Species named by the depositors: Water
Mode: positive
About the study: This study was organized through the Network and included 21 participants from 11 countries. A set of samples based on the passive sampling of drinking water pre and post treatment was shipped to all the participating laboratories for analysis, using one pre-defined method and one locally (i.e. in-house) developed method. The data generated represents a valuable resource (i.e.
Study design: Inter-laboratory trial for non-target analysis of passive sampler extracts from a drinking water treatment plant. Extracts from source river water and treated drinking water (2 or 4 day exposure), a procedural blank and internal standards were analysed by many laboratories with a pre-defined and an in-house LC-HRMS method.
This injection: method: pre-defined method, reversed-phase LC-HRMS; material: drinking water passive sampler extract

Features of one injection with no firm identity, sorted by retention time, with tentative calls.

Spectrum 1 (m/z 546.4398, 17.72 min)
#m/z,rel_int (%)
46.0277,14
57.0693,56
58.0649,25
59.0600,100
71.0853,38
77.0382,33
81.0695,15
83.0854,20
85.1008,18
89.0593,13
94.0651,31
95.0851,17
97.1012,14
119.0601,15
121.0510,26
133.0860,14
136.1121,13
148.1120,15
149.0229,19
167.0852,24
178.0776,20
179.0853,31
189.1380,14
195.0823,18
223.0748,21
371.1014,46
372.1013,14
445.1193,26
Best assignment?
Low-mass fragments fit 148.1120 C10H14N+, 136.1121 C9H14N+, 133.0860 C6H13O3+, 119.0601 C7H7N2+, 97.1012 C7H13+, 94.0651 C6H8N+, 89.0593 C4H9O2+, 85.1008 C6H13+, 83.0854 C6H11+, 81.0695 C6H9+, 77.0382 C6H5+, 71.0853 C5H11+, 59.0600 C2H7N2+, 58.0649 C3H8N+. No formula scored well. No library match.

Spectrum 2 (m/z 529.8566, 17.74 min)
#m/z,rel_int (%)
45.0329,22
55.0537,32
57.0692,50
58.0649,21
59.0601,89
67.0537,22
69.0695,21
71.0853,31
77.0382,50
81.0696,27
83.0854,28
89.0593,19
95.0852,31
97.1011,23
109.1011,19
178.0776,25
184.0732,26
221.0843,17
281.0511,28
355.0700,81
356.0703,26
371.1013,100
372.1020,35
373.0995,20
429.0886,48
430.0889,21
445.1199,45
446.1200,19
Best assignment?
Low-mass fragments fit 109.1011 C8H13+, 97.1011 C7H13+, 95.0852 C7H11+, 89.0593 C4H9O2+, 83.0854 C6H11+, 81.0696 C6H9+, 77.0382 C6H5+, 71.0853 C5H11+, 69.0695 C5H9+, 59.0601 C2H7N2+, 58.0649 C3H8N+. Often a marker: 89.0593 (polyethylene glycol unit); isomers are possible. No formula scored well. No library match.

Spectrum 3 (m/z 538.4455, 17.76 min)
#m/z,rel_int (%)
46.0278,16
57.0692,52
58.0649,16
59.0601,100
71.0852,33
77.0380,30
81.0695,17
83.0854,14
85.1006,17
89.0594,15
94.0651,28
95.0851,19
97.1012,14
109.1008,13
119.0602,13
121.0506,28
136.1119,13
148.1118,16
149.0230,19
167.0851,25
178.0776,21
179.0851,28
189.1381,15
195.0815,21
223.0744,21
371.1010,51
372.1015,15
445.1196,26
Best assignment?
Low-mass fragments fit 149.0230 C8H5O3+, 148.1118 C10H14N+, 136.1119 C9H14N+, 119.0602 C7H7N2+, 109.1008 C8H13+, 97.1012 C7H13+, 94.0651 C6H8N+, 89.0594 C4H9O2+, 83.0854 C6H11+, 81.0695 C6H9+, 71.0852 C5H11+, 59.0601 C2H7N2+, 58.0649 C3H8N+. Often a marker: 149.0230 (phthalate), 89.0594 (polyethylene glycol unit); isomers are possible. No formula scored well. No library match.

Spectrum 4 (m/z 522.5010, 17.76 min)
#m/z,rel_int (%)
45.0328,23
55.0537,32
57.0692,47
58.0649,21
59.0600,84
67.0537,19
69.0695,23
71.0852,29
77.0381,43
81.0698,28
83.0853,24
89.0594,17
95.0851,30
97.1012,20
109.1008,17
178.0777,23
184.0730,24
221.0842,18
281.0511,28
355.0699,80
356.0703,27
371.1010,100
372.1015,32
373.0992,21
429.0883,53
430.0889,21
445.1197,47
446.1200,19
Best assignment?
Low-mass fragments fit 109.1008 C8H13+, 97.1012 C7H13+, 95.0851 C7H11+, 89.0594 C4H9O2+, 83.0853 C6H11+, 81.0698 C6H9+, 71.0852 C5H11+, 69.0695 C5H9+, 59.0600 C2H7N2+, 58.0649 C3H8N+. Often a marker: 89.0594 (polyethylene glycol unit); isomers are possible. No formula scored well. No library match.

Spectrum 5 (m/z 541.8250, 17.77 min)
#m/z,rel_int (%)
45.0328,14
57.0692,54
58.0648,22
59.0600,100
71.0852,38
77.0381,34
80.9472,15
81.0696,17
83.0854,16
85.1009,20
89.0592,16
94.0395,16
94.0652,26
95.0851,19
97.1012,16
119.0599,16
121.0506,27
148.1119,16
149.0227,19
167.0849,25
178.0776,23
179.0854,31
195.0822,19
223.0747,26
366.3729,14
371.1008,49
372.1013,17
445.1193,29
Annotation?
Low-mass fragments fit 148.1119 C10H14N+, 97.1012 C7H13+, 94.0652 C6H8N+, 85.1009 C6H13+, 83.0854 C6H11+, 81.0696 C6H9+, 71.0852 C5H11+, 59.0600 C2H7N2+, 58.0648 C3H8N+. No formula scored well. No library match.

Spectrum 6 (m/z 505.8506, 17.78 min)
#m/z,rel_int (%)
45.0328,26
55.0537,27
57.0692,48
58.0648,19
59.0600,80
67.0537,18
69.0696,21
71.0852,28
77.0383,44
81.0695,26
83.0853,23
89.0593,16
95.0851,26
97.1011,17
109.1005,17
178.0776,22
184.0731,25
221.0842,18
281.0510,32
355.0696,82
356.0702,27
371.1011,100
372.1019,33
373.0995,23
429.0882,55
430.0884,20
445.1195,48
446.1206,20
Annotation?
Low-mass fragments fit 97.1011 C7H13+, 95.0851 C7H11+, 89.0593 C4H9O2+, 83.0853 C6H11+, 81.0695 C6H9+, 77.0383 C6H5+, 71.0852 C5H11+, 69.0696 C5H9+, 59.0600 C2H7N2+, 58.0648 C3H8N+. Often a marker: 89.0593 (polyethylene glycol unit); isomers are possible. No formula scored well. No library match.

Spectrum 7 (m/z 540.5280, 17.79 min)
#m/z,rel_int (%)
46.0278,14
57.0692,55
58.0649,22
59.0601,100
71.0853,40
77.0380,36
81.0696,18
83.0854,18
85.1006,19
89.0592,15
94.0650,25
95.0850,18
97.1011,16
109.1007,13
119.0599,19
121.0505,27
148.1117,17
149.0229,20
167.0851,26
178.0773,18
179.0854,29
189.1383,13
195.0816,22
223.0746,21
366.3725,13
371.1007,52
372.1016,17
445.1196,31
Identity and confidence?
Low-mass fragments fit 97.1011 C7H13+, 94.0650 C6H8N+, 83.0854 C6H11+, 81.0696 C6H9+, 71.0853 C5H11+, 59.0601 C2H7N2+, 58.0649 C3H8N+. No formula scored well. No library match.

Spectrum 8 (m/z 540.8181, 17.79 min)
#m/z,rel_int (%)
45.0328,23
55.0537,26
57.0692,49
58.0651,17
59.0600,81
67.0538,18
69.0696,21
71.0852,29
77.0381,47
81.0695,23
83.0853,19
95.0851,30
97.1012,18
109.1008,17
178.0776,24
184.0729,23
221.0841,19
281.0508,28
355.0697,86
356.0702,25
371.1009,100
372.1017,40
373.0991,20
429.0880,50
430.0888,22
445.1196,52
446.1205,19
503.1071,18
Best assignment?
Low-mass fragments fit 97.1012 C7H13+, 95.0851 C7H11+, 83.0853 C6H11+, 81.0695 C6H9+, 71.0852 C5H11+, 69.0696 C5H9+, 59.0600 C2H7N2+, 58.0651 C3H8N+. No formula scored well. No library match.

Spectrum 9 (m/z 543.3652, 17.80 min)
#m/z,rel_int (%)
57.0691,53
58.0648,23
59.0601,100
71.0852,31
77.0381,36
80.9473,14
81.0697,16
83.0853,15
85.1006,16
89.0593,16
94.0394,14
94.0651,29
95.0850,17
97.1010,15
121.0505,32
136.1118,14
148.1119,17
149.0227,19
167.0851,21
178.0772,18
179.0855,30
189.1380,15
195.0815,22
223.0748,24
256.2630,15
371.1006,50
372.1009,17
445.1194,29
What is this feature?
Low-mass fragments fit 148.1119 C10H14N+, 136.1118 C9H14N+, 97.1010 C7H13+, 94.0651 C6H8N+, 83.0853 C6H11+, 81.0697 C6H9+, 71.0852 C5H11+, 59.0601 C2H7N2+, 58.0648 C3H8N+. No formula scored well. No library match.

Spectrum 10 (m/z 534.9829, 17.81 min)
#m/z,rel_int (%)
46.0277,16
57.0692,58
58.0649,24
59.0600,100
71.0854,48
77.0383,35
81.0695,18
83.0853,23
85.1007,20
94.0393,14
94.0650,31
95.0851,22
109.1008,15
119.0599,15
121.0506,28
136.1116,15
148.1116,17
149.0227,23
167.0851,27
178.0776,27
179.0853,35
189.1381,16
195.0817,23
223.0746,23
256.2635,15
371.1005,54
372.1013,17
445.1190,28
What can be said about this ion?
Low-mass fragments fit 109.1008 C8H13+, 94.0650 C6H8N+, 83.0853 C6H11+, 81.0695 C6H9+, 77.0383 C6H5+, 71.0854 C5H11+, 59.0600 C2H7N2+, 58.0649 C3H8N+. No formula scored well. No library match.

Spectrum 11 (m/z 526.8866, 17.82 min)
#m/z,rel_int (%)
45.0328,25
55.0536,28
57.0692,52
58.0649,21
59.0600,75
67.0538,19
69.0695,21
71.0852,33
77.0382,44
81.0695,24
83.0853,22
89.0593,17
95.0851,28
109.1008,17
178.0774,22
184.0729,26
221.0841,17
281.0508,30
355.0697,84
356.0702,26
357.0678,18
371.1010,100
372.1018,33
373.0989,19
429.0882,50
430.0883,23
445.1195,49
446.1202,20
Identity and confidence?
Low-mass fragments fit 109.1008 C8H13+, 83.0853 C6H11+, 81.0695 C6H9+, 77.0382 C6H5+, 71.0852 C5H11+, 69.0695 C5H9+, 59.0600 C2H7N2+, 58.0649 C3H8N+. No formula scored well. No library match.

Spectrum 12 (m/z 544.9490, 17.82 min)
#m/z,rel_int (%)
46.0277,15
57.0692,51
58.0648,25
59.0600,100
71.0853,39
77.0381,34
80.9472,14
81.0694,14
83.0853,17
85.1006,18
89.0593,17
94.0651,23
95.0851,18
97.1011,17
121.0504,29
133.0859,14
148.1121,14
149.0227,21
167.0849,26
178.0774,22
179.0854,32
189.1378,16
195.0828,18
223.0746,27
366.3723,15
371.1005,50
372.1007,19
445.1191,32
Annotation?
Low-mass fragments fit 148.1121 C10H14N+, 133.0859 C6H13O3+, 97.1011 C7H13+, 94.0651 C6H8N+, 89.0593 C4H9O2+, 83.0853 C6H11+, 71.0853 C5H11+, 59.0600 C2H7N2+, 58.0648 C3H8N+. Often a marker: 89.0593 (polyethylene glycol unit); isomers are possible. No formula scored well. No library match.

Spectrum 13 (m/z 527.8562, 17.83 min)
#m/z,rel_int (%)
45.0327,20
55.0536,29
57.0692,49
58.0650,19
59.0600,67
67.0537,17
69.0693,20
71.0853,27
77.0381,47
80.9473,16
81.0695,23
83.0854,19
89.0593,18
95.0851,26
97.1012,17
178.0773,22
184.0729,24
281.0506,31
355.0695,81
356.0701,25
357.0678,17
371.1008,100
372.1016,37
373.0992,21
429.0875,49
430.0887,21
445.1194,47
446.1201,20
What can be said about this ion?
Low-mass fragments fit 97.1012 C7H13+, 95.0851 C7H11+, 83.0854 C6H11+, 81.0695 C6H9+, 71.0853 C5H11+, 59.0600 C2H7N2+, 58.0650 C3H8N+. No formula scored well. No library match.

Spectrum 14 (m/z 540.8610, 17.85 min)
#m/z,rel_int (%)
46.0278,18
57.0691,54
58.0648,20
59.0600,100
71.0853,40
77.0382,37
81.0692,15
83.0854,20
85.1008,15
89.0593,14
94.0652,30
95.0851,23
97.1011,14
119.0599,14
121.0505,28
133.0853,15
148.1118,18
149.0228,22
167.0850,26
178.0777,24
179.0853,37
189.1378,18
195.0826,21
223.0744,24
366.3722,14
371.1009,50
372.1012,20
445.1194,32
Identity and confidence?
Low-mass fragments fit 148.1118 C10H14N+, 97.1011 C7H13+, 94.0652 C6H8N+, 85.1008 C6H13+, 83.0854 C6H11+, 77.0382 C6H5+, 71.0853 C5H11+, 59.0600 C2H7N2+, 58.0648 C3H8N+. No formula scored well. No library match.

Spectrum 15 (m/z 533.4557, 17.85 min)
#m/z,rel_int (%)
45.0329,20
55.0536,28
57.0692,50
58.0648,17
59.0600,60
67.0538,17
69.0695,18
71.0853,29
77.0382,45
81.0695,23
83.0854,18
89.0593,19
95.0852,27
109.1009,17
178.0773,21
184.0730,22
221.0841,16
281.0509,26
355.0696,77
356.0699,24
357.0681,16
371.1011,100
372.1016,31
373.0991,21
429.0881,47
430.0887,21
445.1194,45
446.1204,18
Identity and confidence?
Low-mass fragments fit 109.1009 C8H13+, 95.0852 C7H11+, 89.0593 C4H9O2+, 83.0854 C6H11+, 81.0695 C6H9+, 71.0853 C5H11+, 69.0695 C5H9+, 67.0538 C5H7+, 59.0600 C2H7N2+, 58.0648 C3H8N+. Often a marker: 89.0593 (polyethylene glycol unit); isomers are possible. No formula scored well. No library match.

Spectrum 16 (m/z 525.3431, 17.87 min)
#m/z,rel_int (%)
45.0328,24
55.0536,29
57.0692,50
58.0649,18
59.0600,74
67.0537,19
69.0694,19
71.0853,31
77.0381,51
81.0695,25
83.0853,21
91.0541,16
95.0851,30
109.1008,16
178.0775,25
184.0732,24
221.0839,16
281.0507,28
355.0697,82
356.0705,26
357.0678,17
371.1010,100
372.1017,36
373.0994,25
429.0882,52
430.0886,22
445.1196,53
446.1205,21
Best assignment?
Low-mass fragments fit 91.0541 C7H7+, 83.0853 C6H11+, 81.0695 C6H9+, 71.0853 C5H11+, 59.0600 C2H7N2+, 58.0649 C3H8N+. Often a marker: 91.0541 (benzyl or tropylium); isomers are possible. No formula scored well. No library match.

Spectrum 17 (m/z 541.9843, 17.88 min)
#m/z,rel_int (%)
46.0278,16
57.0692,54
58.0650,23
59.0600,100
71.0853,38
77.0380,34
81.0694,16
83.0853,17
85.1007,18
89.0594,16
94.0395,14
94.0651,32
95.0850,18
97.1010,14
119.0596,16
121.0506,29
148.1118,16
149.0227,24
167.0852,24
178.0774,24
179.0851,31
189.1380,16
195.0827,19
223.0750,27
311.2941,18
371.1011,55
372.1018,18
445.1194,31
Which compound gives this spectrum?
Low-mass fragments fit 148.1118 C10H14N+, 97.1010 C7H13+, 94.0651 C6H8N+, 89.0594 C4H9O2+, 83.0853 C6H11+, 71.0853 C5H11+, 59.0600 C2H7N2+, 58.0650 C3H8N+. Often a marker: 89.0594 (polyethylene glycol unit); isomers are possible. No formula scored well. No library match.

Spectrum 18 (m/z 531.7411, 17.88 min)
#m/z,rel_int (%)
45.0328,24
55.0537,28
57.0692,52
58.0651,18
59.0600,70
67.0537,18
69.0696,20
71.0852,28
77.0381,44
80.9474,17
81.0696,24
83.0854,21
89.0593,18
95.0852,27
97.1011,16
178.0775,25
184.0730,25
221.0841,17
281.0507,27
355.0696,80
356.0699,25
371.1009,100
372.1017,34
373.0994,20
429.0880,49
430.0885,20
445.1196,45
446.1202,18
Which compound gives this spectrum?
Low-mass fragments fit 97.1011 C7H13+, 95.0852 C7H11+, 83.0854 C6H11+, 81.0696 C6H9+, 71.0852 C5H11+, 69.0696 C5H9+, 59.0600 C2H7N2+, 58.0651 C3H8N+. No formula scored well. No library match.

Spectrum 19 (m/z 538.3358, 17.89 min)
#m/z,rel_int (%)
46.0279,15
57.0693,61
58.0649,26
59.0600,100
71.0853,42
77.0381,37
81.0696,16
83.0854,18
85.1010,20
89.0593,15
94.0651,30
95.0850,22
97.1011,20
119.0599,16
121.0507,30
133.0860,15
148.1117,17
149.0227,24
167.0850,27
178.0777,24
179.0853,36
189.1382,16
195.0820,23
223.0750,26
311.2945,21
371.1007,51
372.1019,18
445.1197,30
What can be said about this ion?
Low-mass fragments fit 148.1117 C10H14N+, 133.0860 C6H13O3+, 97.1011 C7H13+, 94.0651 C6H8N+, 89.0593 C4H9O2+, 85.1010 C6H13+, 83.0854 C6H11+, 81.0696 C6H9+, 71.0853 C5H11+, 59.0600 C2H7N2+, 58.0649 C3H8N+. Often a marker: 89.0593 (polyethylene glycol unit); isomers are possible. No formula scored well. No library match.
